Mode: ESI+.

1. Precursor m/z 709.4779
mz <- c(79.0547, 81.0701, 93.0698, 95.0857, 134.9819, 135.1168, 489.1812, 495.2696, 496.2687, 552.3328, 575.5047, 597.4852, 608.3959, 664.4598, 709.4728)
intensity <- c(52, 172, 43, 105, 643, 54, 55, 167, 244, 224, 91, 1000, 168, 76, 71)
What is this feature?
Likely formula C38H71O8P ([M+Na]+, ion C38H71NaO8P+). Class: Glycerophospholipids. Estimated probability 0.91. Elutes at 451 s.
Ranked candidates for C38H71O8P [M+Na]+: CCCCCC=CCC=CCCCCCCCC(=O)OC(COC(=O)CCCCCCCCCCCCCCC)COP(=O)(O)OC: 0.30; CCCC=CCC=CCCCCCCCC(=O)OC(COC(=O)CCCCCCCCCCCCCCCCC)COP(=O)(O)OC: 0.05; CCCCCCC=CCC=CCCCCCCCC(=O)OC(COC(=O)CCCCCCCCCCCCCC)COP(=O)(O)OC: 0.05; CCCCC=CCCCCCCCC(=O)OCC(COP(=O)(O)OC)OC(=O)CCCCCCCCCC=CCCCCCCCC: 0.04; CCCCC=CCC=CCCCCCCCC(=O)OC(COC(=O)CCCCCCCCCCCCCCCC)COP(=O)(O)OC: 0.03; none of these: 0.53
Annotated peaks: 79.0547 = C6H7+; 81.0701 = C6H9+; 93.0698 = C7H9+; 95.0857 = C7H11+; 134.9819 = CH5NaO4P+; 135.1168 = C10H15+; 575.5047 = C37H67O4+ (loss of CH4NaO4P); 709.4728 = precursor

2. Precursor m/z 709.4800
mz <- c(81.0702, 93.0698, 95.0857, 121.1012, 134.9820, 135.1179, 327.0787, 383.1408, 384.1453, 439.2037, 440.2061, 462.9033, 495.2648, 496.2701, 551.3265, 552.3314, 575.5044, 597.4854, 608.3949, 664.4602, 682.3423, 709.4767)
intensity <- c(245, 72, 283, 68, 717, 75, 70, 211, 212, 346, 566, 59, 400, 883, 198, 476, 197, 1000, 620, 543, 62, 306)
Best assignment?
Likely formula C38H71O8P ([M+Na]+, ion C38H71NaO8P+). Elutes at 451 s.

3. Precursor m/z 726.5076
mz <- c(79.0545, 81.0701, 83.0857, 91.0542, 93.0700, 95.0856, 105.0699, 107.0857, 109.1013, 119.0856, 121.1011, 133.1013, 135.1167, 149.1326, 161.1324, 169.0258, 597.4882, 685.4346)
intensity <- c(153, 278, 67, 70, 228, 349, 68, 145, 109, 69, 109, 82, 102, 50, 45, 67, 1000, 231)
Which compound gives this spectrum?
[M+NH4]+ of C40H69O8P; a weak lead is CCC=CCC=CCC=CCCCCCCCC(=O)OC(COC(=O)CCCCCCCC=CCC=CCCCCC)COP(=O)(O)OC or something close to it. Estimated probability 0.66. Elutes at 454 s.
Ranked candidates for C40H69O8P [M+NH4]+: CCC=CCC=CCC=CCCCCCCCC(=O)OC(COC(=O)CCCCCCCC=CCC=CCCCCC)COP(=O)(O)OC: 0.66; CCC=CCC=CCC=CCCCCCCCCCC(=O)OC(COC(=O)CCCCCCCC=CCC=CCCC)COP(=O)(O)OC: 0.04; none of these: 0.30
Annotated peaks: 79.0545 = C6H7+; 81.0701 = C6H9+; 83.0857 = C6H11+; 91.0542 = C7H7+; 93.0700 = C7H9+; 95.0856 = C7H11+; 105.0699 = C8H9+; 107.0857 = C8H11+; 109.1013 = C8H13+; 119.0856 = C9H11+; 121.1011 = C9H13+; 133.1013 = C10H13+; 135.1167 = C10H15+; 149.1326 = C11H17+; 161.1324 = C12H17+; 169.0258 = C4H10O5P+

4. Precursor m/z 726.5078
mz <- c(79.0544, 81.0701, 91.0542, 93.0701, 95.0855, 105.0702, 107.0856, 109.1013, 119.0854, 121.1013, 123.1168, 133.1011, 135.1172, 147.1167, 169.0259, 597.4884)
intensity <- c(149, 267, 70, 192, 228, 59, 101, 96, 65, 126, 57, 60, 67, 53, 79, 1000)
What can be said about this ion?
[M+NH4]+ of C40H69O8P; a weak lead is CCC=CCC=CCC=CCCCCCCCC(=O)OC(COC(=O)CCCCCCCC=CCC=CCCCCC)COP(=O)(O)OC or something close to it. Class: Glycerophospholipids. Estimated probability 0.66. Elutes at 448 s.
Ranked candidates for C40H69O8P [M+NH4]+: CCC=CCC=CCC=CCCCCCCCC(=O)OC(COC(=O)CCCCCCCC=CCC=CCCCCC)COP(=O)(O)OC: 0.66; CCC=CCC=CCC=CCCCCCCCCCC(=O)OC(COC(=O)CCCCCCCC=CCC=CCCC)COP(=O)(O)OC: 0.04; none of these: 0.30
Annotated peaks: 79.0544 = C6H7+; 81.0701 = C6H9+; 91.0542 = C7H7+; 93.0701 = C7H9+; 95.0855 = C7H11+; 105.0702 = C8H9+; 107.0856 = C8H11+; 109.1013 = C8H13+; 119.0854 = C9H11+; 121.1013 = C9H13+; 123.1168 = C9H15+; 133.1011 = C10H13+; 135.1172 = C10H15+; 147.1167 = C11H15+; 169.0259 = C4H10O5P+

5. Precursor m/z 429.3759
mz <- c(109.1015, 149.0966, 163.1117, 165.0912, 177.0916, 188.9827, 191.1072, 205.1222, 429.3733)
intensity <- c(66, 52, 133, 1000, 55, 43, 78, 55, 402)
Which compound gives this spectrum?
Fragments with one fitting formula: 163.1117 C11H15O+, 149.0966 C10H13O+, 109.1015 C8H13+. No formula scored well. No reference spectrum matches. Elutes at 441 s.

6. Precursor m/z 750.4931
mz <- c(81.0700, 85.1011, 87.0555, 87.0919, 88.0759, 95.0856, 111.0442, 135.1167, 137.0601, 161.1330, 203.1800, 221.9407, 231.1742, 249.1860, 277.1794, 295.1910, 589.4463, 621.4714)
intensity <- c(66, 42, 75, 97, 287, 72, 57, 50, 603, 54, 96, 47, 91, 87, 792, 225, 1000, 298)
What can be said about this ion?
Fragments with one fitting formula: 161.1330 C12H17+, 137.0601 C8H9O2+, 135.1167 C10H15+, 111.0442 C6H7O2+, 95.0856 C7H11+, 88.0759 C4H10NO+, 87.0919 C4H11N2+, 87.0555 C3H7N2O+, 81.0700 C6H9+. No formula scored well. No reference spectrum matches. Elutes at 453 s.

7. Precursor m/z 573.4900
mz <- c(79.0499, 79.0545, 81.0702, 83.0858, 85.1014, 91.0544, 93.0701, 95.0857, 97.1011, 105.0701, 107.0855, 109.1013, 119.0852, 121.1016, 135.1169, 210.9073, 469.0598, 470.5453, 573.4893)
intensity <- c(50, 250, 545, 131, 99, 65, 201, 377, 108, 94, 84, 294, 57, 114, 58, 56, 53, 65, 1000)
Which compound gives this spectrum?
Tentative composition C37H65O4+. This spectrum alone may not be enough to confirm it. Estimated probability 0.53. Elutes at 444 s.
Annotated peaks: 79.0545 = C6H7+; 81.0702 = C6H9+; 83.0858 = C6H11+; 85.1014 = C6H13+; 91.0544 = C7H7+; 93.0701 = C7H9+; 95.0857 = C7H11+; 97.1011 = C7H13+; 105.0701 = C8H9+; 107.0855 = C8H11+; 109.1013 = C8H13+; 119.0852 = C9H11+; 121.1016 = C9H13+; 135.1169 = C10H15+; 573.4893 = precursor

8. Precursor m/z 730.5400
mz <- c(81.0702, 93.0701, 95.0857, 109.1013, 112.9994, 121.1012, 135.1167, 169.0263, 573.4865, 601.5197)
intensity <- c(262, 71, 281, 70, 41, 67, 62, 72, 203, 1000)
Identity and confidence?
Tentative composition C40H77NO8P+. Estimated probability 0.55. Elutes at 442 s.
Annotated peaks: 81.0702 = C6H9+; 93.0701 = C7H9+; 95.0857 = C7H11+; 109.1013 = C8H13+; 112.9994 = CH6O4P+; 121.1012 = C9H13+; 135.1167 = C10H15+; 169.0263 = C4H10O5P+; 573.4865 = C37H65O4+ (loss of C3H12NO4P); 601.5197 = C39H69O4+ (loss of CH8NO4P)

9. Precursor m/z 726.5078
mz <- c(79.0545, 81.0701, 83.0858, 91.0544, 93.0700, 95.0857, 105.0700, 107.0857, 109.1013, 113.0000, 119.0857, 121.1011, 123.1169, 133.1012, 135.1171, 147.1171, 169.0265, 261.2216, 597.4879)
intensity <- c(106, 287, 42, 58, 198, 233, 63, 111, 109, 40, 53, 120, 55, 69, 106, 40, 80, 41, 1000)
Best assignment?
[M+NH4]+ of C40H69O8P; a weak lead is CCC=CCC=CCC=CCCCCCCCC(=O)OC(COC(=O)CCCCCCCC=CCC=CCCCCC)COP(=O)(O)OC or something close to it. Estimated probability 0.66. Elutes at 443 s.
Ranked candidates for C40H69O8P [M+NH4]+: CCC=CCC=CCC=CCCCCCCCC(=O)OC(COC(=O)CCCCCCCC=CCC=CCCCCC)COP(=O)(O)OC: 0.66; CCC=CCC=CCC=CCCCCCCCCCC(=O)OC(COC(=O)CCCCCCCC=CCC=CCCC)COP(=O)(O)OC: 0.04; none of these: 0.30
Annotated peaks: 79.0545 = C6H7+; 81.0701 = C6H9+; 83.0858 = C6H11+; 91.0544 = C7H7+; 93.0700 = C7H9+; 95.0857 = C7H11+; 105.0700 = C8H9+; 107.0857 = C8H11+; 109.1013 = C8H13+; 113.0000 = CH6O4P+; 119.0857 = C9H11+; 121.1011 = C9H13+; 123.1169 = C9H15+; 133.1012 = C10H13+; 135.1171 = C10H15+; 147.1171 = C11H15+; 169.0265 = C4H10O5P+; 261.2216 = C18H29O+

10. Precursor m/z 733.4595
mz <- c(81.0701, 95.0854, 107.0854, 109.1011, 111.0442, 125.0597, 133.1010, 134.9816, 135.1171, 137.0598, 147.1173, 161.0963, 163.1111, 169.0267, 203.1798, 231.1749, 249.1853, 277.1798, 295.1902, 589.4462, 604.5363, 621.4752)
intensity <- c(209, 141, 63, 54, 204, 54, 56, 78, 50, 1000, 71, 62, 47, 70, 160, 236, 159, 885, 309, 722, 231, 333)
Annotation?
Fragments with one fitting formula: 147.1173 C11H15+, 135.1171 C10H15+, 133.1010 C10H13+, 125.0597 C7H9O2+, 111.0442 C6H7O2+, 109.1011 C8H13+, 107.0854 C8H11+, 95.0854 C7H11+, 81.0701 C6H9+. No formula scored well. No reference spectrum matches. Elutes at 451 s.

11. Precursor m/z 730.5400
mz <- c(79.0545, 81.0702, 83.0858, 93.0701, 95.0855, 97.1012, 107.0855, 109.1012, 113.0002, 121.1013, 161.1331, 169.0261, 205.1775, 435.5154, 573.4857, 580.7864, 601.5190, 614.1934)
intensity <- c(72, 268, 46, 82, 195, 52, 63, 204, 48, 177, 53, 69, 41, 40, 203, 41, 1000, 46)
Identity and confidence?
Tentative composition C40H77NO8P+. Estimated probability 0.55. Elutes at 443 s.
Annotated peaks: 79.0545 = C6H7+; 81.0702 = C6H9+; 83.0858 = C6H11+; 93.0701 = C7H9+; 95.0855 = C7H11+; 97.1012 = C7H13+; 107.0855 = C8H11+; 109.1012 = C8H13+; 113.0002 = CH6O4P+; 121.1013 = C9H13+; 161.1331 = C12H17+; 169.0261 = C4H10O5P+; 601.5190 = C39H69O4+ (loss of CH8NO4P)

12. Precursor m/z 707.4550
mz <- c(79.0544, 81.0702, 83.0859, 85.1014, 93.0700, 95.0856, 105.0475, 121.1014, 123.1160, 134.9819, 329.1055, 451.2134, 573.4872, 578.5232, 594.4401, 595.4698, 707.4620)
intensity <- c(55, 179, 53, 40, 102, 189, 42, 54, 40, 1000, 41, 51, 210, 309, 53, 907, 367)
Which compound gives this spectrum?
Fragments with one fitting formula: 121.1014 C9H13+, 95.0856 C7H11+, 93.0700 C7H9+, 83.0859 C6H11+, 81.0702 C6H9+, 79.0544 C6H7+. No formula scored well. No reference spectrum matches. Elutes at 442 s.

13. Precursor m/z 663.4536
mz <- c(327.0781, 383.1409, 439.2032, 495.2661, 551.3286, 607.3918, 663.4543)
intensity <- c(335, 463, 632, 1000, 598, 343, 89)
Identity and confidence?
[M+H]+ of C42H63O4P, probably Tris(2,4-di-tert-butylphenyl)phosphate, CC(C)(C)c1ccc(OP(=O)(Oc2ccc(C(C)(C)C)cc2C(C)(C)C)Oc2ccc(C(C)(C)C)cc2C(C)(C)C)c(C(C)(C)C)c1. Class: Organic phosphoric acids and derivatives. Estimated probability 0.77. Elutes at 450 s.
Ranked candidates for C42H63O4P [M+H]+: Tris(2,4-di-tert-butylphenyl)phosphate, CC(C)(C)c1ccc(OP(=O)(Oc2ccc(C(C)(C)C)cc2C(C)(C)C)Oc2ccc(C(C)(C)C)cc2C(C)(C)C)c(C(C)(C)C)c1: 0.77; tris(3,5-ditert-butylphenyl) phosphate, CC(C)(C)c1cc(OP(=O)(Oc2cc(C(C)(C)C)cc(C(C)(C)C)c2)Oc2cc(C(C)(C)C)cc(C(C)(C)C)c2)cc(C(C)(C)C)c1: 0.04; none of these: 0.19
Annotated peaks: 327.0781 = C18H16O4P+; 383.1409 = C22H24O4P+; 439.2032 = C26H32O4P+; 495.2661 = C30H40O4P+ (loss of C12H24); 551.3286 = C34H48O4P+ (loss of C8H16); 607.3918 = C38H56O4P+ (loss of C4H8); 663.4543 = precursor

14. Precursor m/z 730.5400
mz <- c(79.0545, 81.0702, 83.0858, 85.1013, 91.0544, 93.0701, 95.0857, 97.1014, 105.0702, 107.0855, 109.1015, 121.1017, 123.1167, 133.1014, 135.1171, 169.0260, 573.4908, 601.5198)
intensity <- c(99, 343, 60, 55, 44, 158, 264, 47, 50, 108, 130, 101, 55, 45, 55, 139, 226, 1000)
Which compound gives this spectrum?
Tentative composition C40H77NO8P+. Estimated probability 0.55. Elutes at 455 s.
Annotated peaks: 79.0545 = C6H7+; 81.0702 = C6H9+; 83.0858 = C6H11+; 85.1013 = C6H13+; 91.0544 = C7H7+; 93.0701 = C7H9+; 95.0857 = C7H11+; 97.1014 = C7H13+; 105.0702 = C8H9+; 107.0855 = C8H11+; 109.1015 = C8H13+; 121.1017 = C9H13+; 123.1167 = C9H15+; 133.1014 = C10H13+; 135.1171 = C10H15+; 169.0260 = C4H10O5P+; 601.5198 = C39H69O4+ (loss of CH8NO4P)

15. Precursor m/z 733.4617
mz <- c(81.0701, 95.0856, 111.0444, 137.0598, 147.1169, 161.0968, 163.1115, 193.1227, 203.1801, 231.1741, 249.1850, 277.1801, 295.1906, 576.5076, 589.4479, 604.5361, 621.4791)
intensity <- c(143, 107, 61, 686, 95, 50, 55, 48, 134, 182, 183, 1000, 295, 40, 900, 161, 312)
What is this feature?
Fragments with one fitting formula: 147.1169 C11H15+, 111.0444 C6H7O2+, 95.0856 C7H11+, 81.0701 C6H9+. No formula scored well. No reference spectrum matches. Elutes at 454 s.

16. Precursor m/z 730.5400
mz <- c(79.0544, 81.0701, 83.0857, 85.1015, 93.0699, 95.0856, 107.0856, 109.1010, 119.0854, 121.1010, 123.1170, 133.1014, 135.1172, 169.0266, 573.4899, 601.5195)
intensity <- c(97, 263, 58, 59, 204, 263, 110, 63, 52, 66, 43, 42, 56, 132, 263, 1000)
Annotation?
Tentative composition C40H77NO8P+. Estimated probability 0.55. Elutes at 455 s.
Annotated peaks: 79.0544 = C6H7+; 81.0701 = C6H9+; 83.0857 = C6H11+; 85.1015 = C6H13+; 93.0699 = C7H9+; 95.0856 = C7H11+; 107.0856 = C8H11+; 109.1010 = C8H13+; 119.0854 = C9H11+; 121.1010 = C9H13+; 123.1170 = C9H15+; 133.1014 = C10H13+; 135.1172 = C10H15+; 169.0266 = C4H10O5P+; 573.4899 = C37H65O4+ (loss of C3H12NO4P); 601.5195 = C39H69O4+ (loss of CH8NO4P)

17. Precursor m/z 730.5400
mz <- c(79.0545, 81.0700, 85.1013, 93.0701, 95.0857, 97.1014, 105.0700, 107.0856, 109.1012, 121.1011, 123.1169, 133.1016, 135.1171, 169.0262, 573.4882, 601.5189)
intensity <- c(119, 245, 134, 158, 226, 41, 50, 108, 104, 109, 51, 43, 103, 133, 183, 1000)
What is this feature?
Tentative composition C40H77NO8P+. Estimated probability 0.55. Elutes at 449 s.
Annotated peaks: 79.0545 = C6H7+; 81.0700 = C6H9+; 85.1013 = C6H13+; 93.0701 = C7H9+; 95.0857 = C7H11+; 97.1014 = C7H13+; 105.0700 = C8H9+; 107.0856 = C8H11+; 109.1012 = C8H13+; 121.1011 = C9H13+; 123.1169 = C9H15+; 133.1016 = C10H13+; 135.1171 = C10H15+; 169.0262 = C4H10O5P+; 573.4882 = C37H65O4+ (loss of C3H12NO4P); 601.5189 = C39H69O4+ (loss of CH8NO4P)

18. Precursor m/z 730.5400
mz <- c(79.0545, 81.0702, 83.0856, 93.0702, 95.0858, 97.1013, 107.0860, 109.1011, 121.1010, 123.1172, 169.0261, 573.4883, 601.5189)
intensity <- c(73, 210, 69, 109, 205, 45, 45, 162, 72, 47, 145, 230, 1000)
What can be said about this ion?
Tentative composition C40H77NO8P+. Estimated probability 0.55. Elutes at 443 s.
Annotated peaks: 79.0545 = C6H7+; 81.0702 = C6H9+; 83.0856 = C6H11+; 93.0702 = C7H9+; 95.0858 = C7H11+; 97.1013 = C7H13+; 107.0860 = C8H11+; 109.1011 = C8H13+; 121.1010 = C9H13+; 123.1172 = C9H15+; 169.0261 = C4H10O5P+; 573.4883 = C37H65O4+ (loss of C3H12NO4P); 601.5189 = C39H69O4+ (loss of CH8NO4P)

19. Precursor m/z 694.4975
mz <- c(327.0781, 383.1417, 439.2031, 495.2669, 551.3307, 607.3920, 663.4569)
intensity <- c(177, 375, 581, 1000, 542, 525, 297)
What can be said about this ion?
Losses from the precursor: CH5N to 663.4569. Tentative formulas, best first: C43H69NO4P+ (90% of fragment height). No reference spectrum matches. Elutes at 452 s.

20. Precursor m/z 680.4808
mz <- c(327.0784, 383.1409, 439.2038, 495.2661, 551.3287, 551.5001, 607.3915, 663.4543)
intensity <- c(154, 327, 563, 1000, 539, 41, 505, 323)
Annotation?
[M+NH4]+ of C42H63O4P, probably Tris(2,4-di-tert-butylphenyl)phosphate, CC(C)(C)c1ccc(OP(=O)(Oc2ccc(C(C)(C)C)cc2C(C)(C)C)Oc2ccc(C(C)(C)C)cc2C(C)(C)C)c(C(C)(C)C)c1. Estimated probability 0.84. Elutes at 451 s.
Ranked candidates for C42H63O4P [M+NH4]+: Tris(2,4-di-tert-butylphenyl)phosphate, CC(C)(C)c1ccc(OP(=O)(Oc2ccc(C(C)(C)C)cc2C(C)(C)C)Oc2ccc(C(C)(C)C)cc2C(C)(C)C)c(C(C)(C)C)c1: 0.84; none of these: 0.16
Annotated peaks: 327.0784 = C18H16O4P+; 383.1409 = C22H24O4P+; 439.2038 = C26H32O4P+; 495.2661 = C30H40O4P+ (loss of C12H27N); 551.3287 = C34H48O4P+ (loss of C8H19N); 607.3915 = C38H56O4P+ (loss of C4H11N); 663.4543 = C42H64O4P+ (loss of NH3)

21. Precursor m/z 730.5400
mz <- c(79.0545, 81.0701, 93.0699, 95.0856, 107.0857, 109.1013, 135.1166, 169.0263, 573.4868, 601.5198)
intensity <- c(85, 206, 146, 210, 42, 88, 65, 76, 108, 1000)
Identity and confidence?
Tentative composition C40H77NO8P+. Estimated probability 0.55. Elutes at 449 s.
Annotated peaks: 79.0545 = C6H7+; 81.0701 = C6H9+; 93.0699 = C7H9+; 95.0856 = C7H11+; 107.0857 = C8H11+; 109.1013 = C8H13+; 135.1166 = C10H15+; 169.0263 = C4H10O5P+; 573.4868 = C37H65O4+ (loss of C3H12NO4P); 601.5198 = C39H69O4+ (loss of CH8NO4P)

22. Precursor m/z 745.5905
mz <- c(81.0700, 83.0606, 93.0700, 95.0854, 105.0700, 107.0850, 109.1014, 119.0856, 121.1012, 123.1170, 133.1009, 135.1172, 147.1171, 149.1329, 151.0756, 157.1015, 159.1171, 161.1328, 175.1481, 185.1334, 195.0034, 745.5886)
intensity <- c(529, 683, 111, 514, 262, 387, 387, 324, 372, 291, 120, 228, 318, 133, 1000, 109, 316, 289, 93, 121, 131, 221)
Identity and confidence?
Fragments with one fitting formula: 161.1328 C12H17+, 159.1171 C12H15+, 157.1015 C12H13+, 149.1329 C11H17+, 147.1171 C11H15+, 135.1172 C10H15+, 133.1009 C10H13+, 123.1170 C9H15+, 121.1012 C9H13+, 119.0856 C9H11+, 109.1014 C8H13+, 107.0850 C8H11+, 105.0700 C8H9+, 95.0854 C7H11+, 93.0700 C7H9+, 83.0606 C4H7N2+, 81.0700 C6H9+. No formula scored well. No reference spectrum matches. Elutes at 455 s.

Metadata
Sample origin: Cucumis melo (melon)
Mass spectrometer: Q Exactive
Time: 5 days
Material: leaves
Treatment: co-inoculation Pseudomonas chlororaphis 1606 + Bacillus subtilis triple mutant
Study: bacterized leaves
